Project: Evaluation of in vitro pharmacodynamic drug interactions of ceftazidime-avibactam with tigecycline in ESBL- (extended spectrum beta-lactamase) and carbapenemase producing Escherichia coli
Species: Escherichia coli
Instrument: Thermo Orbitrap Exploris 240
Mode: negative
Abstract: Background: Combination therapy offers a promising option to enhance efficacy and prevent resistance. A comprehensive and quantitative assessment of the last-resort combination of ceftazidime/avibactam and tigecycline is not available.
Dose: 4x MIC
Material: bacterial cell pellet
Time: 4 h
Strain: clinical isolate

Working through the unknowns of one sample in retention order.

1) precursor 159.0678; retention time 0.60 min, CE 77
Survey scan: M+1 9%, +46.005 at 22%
* 65.0147 0.50 C3HN2- (C5H6N2 lost)
* 98.1343 0.41
* 110.9551 0.37
* 119.0490 0.96 C6H5N3-•
* 123.9027 0.97
* 132.0573 0.88 C7H6N3- (HCN lost)
* 159.0688 1.00 precursor
Call: C8H7N4-; most likely C8H8N4 as [M-H]-. No structure assigned. This scan alone may not settle the call.
Chance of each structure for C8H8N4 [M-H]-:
  2-[2-(cyanomethyl)-5-methyl-1H-imidazol-4-yl]acetonitrile, Cc1[nH]c(CC#N)nc1CC#N, p=9%
  5-(2-cyanoethyl)-2-methyl-1H-imidazole-4-carbonitrile, Cc1nc(C#N)c(CCC#N)[nH]1, p=7%
  Cc1[nH]c(CCC#N)nc1C#N (in silico), p=3%
  none of these, p=81%

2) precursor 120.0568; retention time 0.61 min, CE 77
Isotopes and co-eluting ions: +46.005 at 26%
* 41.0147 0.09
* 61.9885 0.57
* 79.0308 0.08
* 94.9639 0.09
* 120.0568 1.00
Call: Ion formula C6H6N3-; adduct and structure open.

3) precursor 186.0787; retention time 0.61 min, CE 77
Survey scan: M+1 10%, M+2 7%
* 71.8906 0.24
* 121.0522 1.00 C5H5N4- (C4H3N lost)
* 125.0973 0.30
* 144.0570 0.28 C8H6N3- (CH2N2 lost)
* 173.0439 0.34
Call: C9H8N5-; most likely C9H9N5 as [M-H]-. No structure assigned.
Chance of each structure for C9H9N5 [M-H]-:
  Amanozine, Nc1ncnc(Nc2ccccc2)n1, p=10%
  none of these, p=90%

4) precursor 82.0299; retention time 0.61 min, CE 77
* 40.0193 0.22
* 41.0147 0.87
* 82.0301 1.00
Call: Ion formula C4H4NO-; adduct and structure open. May be an in-source fragment. The spectrum may be mixed.

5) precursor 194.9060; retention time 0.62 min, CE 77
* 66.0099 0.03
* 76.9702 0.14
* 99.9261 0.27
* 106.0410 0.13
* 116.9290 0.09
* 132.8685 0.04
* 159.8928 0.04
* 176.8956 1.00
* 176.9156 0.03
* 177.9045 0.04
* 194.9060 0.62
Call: Reads as inorganic or metal-containing ion.

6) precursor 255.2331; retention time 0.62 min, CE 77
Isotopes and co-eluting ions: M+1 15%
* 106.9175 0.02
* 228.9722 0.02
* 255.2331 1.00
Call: Ion formula C16H31O2-; adduct and structure open. This scan alone may not settle the call.

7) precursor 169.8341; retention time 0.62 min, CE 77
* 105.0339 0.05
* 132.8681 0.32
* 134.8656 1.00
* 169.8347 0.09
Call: Reads as inorganic or metal-containing ion. This scan alone may not settle the call.

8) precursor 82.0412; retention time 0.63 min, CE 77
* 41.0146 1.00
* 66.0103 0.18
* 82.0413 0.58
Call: C3H4N3-; most likely C3H5N3 as [M-H]-. No structure assigned. This scan alone may not settle the call.
Chance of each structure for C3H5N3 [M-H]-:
  5-methyl-1H-1,2,4-triazole, Cc1ncn[nH]1, p=11%
  1H-Imidazol-2-amine, Nc1ncc[nH]1, p=3%
  none of these, p=86%
